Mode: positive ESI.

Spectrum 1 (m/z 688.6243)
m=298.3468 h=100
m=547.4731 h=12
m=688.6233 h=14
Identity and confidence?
Tentative composition C44H82NO4+. Estimated probability 0.55. Observed at 5.7 min.
Peak assignments: m/z 688.6233 C44H82NO4+ (precursor) | m/z 547.4731 C35H63O4+ | m/z 298.3468 C20H44N+

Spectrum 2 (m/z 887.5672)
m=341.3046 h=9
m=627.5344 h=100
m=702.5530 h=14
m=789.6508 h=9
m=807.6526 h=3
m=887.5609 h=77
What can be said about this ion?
Tentatively the lipid PI 38:4 (C47H83O13P, [M+H]+). Estimated probability 0.63. Observed at 6.0 min.
Peak assignments: m/z 887.5609 C47H84O13P+ (precursor) | m/z 627.5344 C41H71O4+ | m/z 341.3046 C21H41O3+

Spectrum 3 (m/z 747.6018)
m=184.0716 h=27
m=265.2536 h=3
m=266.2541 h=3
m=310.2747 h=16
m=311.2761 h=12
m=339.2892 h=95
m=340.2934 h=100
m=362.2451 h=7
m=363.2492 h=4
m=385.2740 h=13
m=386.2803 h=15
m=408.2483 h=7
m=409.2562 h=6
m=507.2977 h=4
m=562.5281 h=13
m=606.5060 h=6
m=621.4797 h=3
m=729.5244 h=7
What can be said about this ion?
Tentative composition C41H84N2O7P+. Estimated probability 0.75. Observed at 6.0 min.
Peak assignments: m/z 562.5281 C33H73NO3P+ | m/z 408.2483 C19H39NO6P+ | m/z 386.2803 C21H41NO3P+ | m/z 310.2747 C19H36NO2+ | m/z 184.0716 C5H15NO4P+

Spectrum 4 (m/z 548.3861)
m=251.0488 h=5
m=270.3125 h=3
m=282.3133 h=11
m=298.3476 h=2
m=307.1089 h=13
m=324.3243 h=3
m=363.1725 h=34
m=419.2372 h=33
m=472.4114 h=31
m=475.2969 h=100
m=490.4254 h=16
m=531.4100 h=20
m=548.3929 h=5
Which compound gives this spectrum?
Tentative formulas, best first: C32H55NO4P+, score 0.20. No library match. Observed at 5.7 min.

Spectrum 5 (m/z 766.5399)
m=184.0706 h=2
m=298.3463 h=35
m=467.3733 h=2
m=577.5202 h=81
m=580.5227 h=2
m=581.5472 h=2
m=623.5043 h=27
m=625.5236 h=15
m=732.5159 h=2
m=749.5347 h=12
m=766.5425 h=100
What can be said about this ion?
Likely formula C43H76NO8P ([M+H]+, ion C43H77NO8P+). Estimated probability 0.74. Observed at 5.8 min.
Peak assignments: m/z 766.5425 C43H77NO8P+ (precursor) | m/z 625.5236 C41H69O4+ | m/z 577.5202 C37H69O4+ | m/z 298.3463 C20H44N+

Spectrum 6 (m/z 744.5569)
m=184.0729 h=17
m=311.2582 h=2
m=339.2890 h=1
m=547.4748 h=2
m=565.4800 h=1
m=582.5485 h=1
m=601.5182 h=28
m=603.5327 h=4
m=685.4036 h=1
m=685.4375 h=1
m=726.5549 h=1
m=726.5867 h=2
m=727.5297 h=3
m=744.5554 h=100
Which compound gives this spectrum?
Tentative composition C41H79NO8P+. Class: Glycerophospholipids. Estimated probability 0.77. Observed at 6.0 min.
Peak assignments: m/z 744.5554 C41H79NO8P+ (precursor) | m/z 727.5297 C41H76O8P+ loss of NH3 | m/z 603.5327 C39H71O4+ | m/z 601.5182 C39H69O4+ | m/z 311.2582 C19H35O3+ | m/z 184.0729 C5H15NO4P+

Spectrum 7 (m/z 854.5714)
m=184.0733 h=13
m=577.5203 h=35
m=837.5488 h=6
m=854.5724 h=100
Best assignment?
Tentative composition C43H85NO13P+. Estimated probability 0.59. Observed at 5.7 min.
Peak assignments: m/z 854.5724 C43H85NO13P+ (precursor) | m/z 837.5488 C43H82O13P+ loss of NH3 | m/z 577.5203 C37H69O4+ | m/z 184.0733 C5H15NO4P+

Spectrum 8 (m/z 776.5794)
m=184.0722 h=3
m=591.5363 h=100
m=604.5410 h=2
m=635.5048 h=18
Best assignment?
Tentative composition C42H83NO9P+. Class: Glycerophospholipids. This scan alone may not settle the call. Estimated probability 0.72. Observed at 6.0 min.
Peak assignments: m/z 591.5363 C38H71O4+

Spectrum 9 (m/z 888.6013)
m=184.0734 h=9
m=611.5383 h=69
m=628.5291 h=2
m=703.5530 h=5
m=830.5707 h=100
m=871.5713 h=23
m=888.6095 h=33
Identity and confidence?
Probably PI O-38:5, C47H83O12P, as [M+NH4]+. This scan alone may not settle the call. Estimated probability 0.71. Observed at 5.7 min.
Peak assignments: m/z 871.5713 C47H84O12P+ loss of NH3 | m/z 703.5530 C43H75O7+ | m/z 611.5383 C41H71O3+ | m/z 184.0734 C5H15NO4P+

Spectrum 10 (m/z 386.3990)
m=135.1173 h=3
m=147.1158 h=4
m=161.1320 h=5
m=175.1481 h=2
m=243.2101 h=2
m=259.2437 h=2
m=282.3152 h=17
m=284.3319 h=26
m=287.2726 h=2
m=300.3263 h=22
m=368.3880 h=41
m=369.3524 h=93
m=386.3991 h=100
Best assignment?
Composition C24H52NO2+; not identified further. Estimated probability 0.99. Observed at 6.0 min.
Peak assignments: m/z 386.3991 C24H52NO2+ (precursor) | m/z 368.3880 C24H50NO+ loss of H2O | m/z 300.3263 C19H42NO+ loss of C5H10O | m/z 284.3319 C19H42N+ | m/z 282.3152 C19H40N+

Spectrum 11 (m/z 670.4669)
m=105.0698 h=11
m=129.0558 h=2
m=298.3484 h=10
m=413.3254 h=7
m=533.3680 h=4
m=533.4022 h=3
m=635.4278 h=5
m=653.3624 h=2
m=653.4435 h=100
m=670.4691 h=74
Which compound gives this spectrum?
[M+NH4]+ of C40H60O7; a weak lead is CCCCCCCCCCCCCCCCCC(=O)OCC(O)C1OC(c2ccc(C)cc2)OC2COC(c3ccc(C)cc3)OC21 or something close to it. Estimated probability 0.58. Observed at 5.8 min.
Candidates for C40H60O7 [M+NH4]+, with the chance of each: CCCCCCCCCCCCCCCCCC(=O)OCC(O)C1OC(c2ccc(C)cc2)OC2COC(c3ccc(C)cc3)OC21 0.58 | something else 0.42
Peak assignments: m/z 670.4691 C40H64NO7+ (precursor) | m/z 653.4435 C40H61O7+ loss of NH3 | m/z 635.4278 C40H59O6+ loss of H2O + NH3 | m/z 413.3254 C24H45O5+ | m/z 298.3484 C20H44N+ | m/z 105.0698 C8H9+

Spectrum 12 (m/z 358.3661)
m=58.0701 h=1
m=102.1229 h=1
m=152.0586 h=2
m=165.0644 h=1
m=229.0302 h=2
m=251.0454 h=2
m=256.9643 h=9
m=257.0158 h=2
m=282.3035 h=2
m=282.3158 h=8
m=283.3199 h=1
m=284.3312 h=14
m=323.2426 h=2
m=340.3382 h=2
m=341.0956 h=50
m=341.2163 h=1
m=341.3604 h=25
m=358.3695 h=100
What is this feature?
Tentative composition C22H48NO2+. This scan alone may not settle the call. Observed at 5.7 min.

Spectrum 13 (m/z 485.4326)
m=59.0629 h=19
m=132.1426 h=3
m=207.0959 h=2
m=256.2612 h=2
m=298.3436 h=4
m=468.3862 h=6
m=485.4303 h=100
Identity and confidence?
Tentative composition C28H57N2O4+. Another ion of the same compound would help confirm this. Observed at 5.7 min.

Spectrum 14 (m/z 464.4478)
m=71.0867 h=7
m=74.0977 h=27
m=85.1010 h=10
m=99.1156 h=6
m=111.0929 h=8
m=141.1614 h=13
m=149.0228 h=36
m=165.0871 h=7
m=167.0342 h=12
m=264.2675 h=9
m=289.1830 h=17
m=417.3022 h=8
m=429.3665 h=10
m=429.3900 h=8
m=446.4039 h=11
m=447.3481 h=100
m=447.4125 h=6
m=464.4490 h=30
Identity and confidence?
Tentative composition C30H58NO2+. Another ion of the same compound would help confirm this. Observed at 5.6 min.

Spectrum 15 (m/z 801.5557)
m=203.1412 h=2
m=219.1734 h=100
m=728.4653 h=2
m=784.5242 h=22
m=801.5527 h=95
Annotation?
[M+NH4]+ of C48H69N3O6; best candidate, uncertain: Irganox 3114, CC(C)(C)c1cc(Cn2c(=O)n(Cc3cc(C(C)(C)C)c(O)c(C(C)(C)C)c3)c(=O)n(Cc3cc(C(C)(C)C)c(O)c(C(C)(C)C)c3)c2=O)cc(C(C)(C)C)c1O. Class: Benzene and substituted derivatives. Estimated probability 0.65. Observed at 5.7 min.
Candidates for C48H69N3O6 [M+NH4]+, with the chance of each: Irganox 3114, CC(C)(C)c1cc(Cn2c(=O)n(Cc3cc(C(C)(C)C)c(O)c(C(C)(C)C)c3)c(=O)n(Cc3cc(C(C)(C)C)c(O)c(C(C)(C)C)c3)c2=O)cc(C(C)(C)C)c1O 0.65 | something else 0.35
Peak assignments: m/z 801.5527 C48H73N4O6+ (precursor) | m/z 784.5242 C48H70N3O6+ loss of NH3 | m/z 219.1734 C15H23O+

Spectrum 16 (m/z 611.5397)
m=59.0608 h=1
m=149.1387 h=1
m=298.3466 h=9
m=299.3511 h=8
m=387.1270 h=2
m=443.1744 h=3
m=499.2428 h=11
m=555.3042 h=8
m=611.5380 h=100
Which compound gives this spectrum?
By mass alone: 149.1387 C5H17N4O+, 59.0608 C2H7N2+. No confident formula. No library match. Observed at 5.7 min.

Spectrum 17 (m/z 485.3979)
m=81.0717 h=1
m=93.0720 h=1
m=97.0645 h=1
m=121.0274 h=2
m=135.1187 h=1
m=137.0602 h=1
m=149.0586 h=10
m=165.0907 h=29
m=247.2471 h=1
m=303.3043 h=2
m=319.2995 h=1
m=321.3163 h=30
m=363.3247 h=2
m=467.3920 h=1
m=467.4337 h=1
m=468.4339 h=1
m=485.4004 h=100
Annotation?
Tentative composition C32H53O3+. Estimated probability 0.66. Observed at 6.0 min.
Peak assignments: m/z 485.4004 C32H53O3+ (precursor) | m/z 363.3247 C24H43O2+ | m/z 321.3163 C22H41O+ | m/z 303.3043 C22H39+ | m/z 165.0907 C10H13O2+ | m/z 149.0586 C9H9O2+ | m/z 121.0274 C7H5O2+

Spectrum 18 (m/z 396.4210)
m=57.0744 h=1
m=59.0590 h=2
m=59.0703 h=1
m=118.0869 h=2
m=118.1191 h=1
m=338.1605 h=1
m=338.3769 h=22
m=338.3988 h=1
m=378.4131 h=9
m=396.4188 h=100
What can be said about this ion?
By mass alone: 118.0869 C5H12NO2+, 59.0590 C2H7N2+. No confident formula. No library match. Observed at 5.6 min.

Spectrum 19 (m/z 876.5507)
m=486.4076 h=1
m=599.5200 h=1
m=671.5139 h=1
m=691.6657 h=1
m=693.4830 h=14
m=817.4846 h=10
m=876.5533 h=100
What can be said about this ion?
Probably PC 42:10, C50H80NO8P, as [M+Na]+. This scan alone may not settle the call. Estimated probability 0.84. Observed at 5.7 min.

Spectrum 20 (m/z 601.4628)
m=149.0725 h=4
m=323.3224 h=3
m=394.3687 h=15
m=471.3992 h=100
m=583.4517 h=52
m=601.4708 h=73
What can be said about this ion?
Losses from the precursor: H2O to 583.4517. Tentative formulas, best first: C34H66O6P+, score 0.34. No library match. Observed at 5.8 min.

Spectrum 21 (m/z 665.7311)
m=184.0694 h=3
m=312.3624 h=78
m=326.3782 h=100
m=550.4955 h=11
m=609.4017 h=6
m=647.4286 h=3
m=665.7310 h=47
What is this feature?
Tentative formulas, best first: C44H93N2O+, score 0.40. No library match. Observed at 5.6 min.

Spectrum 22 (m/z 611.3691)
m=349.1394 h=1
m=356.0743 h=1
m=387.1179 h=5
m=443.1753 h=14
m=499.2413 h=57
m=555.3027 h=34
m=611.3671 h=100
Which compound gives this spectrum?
Tentative composition C40H52O3P+. Class: Benzene and substituted derivatives. Estimated probability 0.66. Observed at 6.0 min.
Candidates for C40H51O3P [M+H]+, with the chance of each: CC(C)(C)c1ccc(OP(Oc2ccc(-c3ccccc3)cc2)Oc2ccc(C(C)(C)C)cc2C(C)(C)C)c(C(C)(C)C)c1 (in silico) 0.10 | something else 0.90
Peak assignments: m/z 611.3671 C40H52O3P+ (precursor) | m/z 555.3027 C36H44O3P+ loss of C4H8 | m/z 499.2413 C32H36O3P+ | m/z 443.1753 C28H28O3P+

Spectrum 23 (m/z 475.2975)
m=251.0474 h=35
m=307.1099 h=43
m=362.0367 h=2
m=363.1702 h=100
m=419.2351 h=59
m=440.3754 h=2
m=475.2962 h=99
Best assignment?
[M+H]+ of C28H43O4P; best candidate, uncertain: bis(2,4-ditert-butylphenyl) hydrogen phosphate, CC(C)(C)c1ccc(OP(=O)(O)Oc2ccc(C(C)(C)C)cc2C(C)(C)C)c(C(C)(C)C)c1. Class: Organic phosphoric acids and derivatives. Estimated probability 0.59. Observed at 5.7 min.
Candidates for C28H43O4P [M+H]+, with the chance of each: bis(2,4-ditert-butylphenyl) hydrogen phosphate, CC(C)(C)c1ccc(OP(=O)(O)Oc2ccc(C(C)(C)C)cc2C(C)(C)C)c(C(C)(C)C)c1 0.59 | something else 0.41
Peak assignments: m/z 475.2962 C28H44O4P+ (precursor) | m/z 419.2351 C24H36O4P+ loss of C4H8 | m/z 363.1702 C20H28O4P+ | m/z 307.1099 C16H20O4P+

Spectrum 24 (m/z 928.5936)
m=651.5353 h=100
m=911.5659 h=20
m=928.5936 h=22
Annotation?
Tentatively the lipid PI 40:6 (C49H83O13P, [M+NH4]+). Estimated probability 0.58. Observed at 5.8 min.
Peak assignments: m/z 928.5936 C49H87NO13P+ (precursor) | m/z 911.5659 C49H84O13P+ loss of NH3

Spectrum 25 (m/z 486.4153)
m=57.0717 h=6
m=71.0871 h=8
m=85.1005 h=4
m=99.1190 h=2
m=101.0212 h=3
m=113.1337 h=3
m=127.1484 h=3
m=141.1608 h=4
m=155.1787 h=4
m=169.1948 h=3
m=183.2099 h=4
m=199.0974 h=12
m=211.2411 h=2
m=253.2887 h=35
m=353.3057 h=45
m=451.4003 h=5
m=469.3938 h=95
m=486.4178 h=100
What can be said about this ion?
Likely formula C28H52O5 ([M+NH4]+, ion C28H56NO5+). Observed at 5.8 min.

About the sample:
Sample origin: Mus musculus
Study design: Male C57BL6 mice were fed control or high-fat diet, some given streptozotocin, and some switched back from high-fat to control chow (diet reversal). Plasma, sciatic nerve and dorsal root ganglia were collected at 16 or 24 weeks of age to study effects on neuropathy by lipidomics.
Treatment: control diet
Strain: C57BL/6
Time: 24 weeks of age
Material: dorsal root ganglia
Title: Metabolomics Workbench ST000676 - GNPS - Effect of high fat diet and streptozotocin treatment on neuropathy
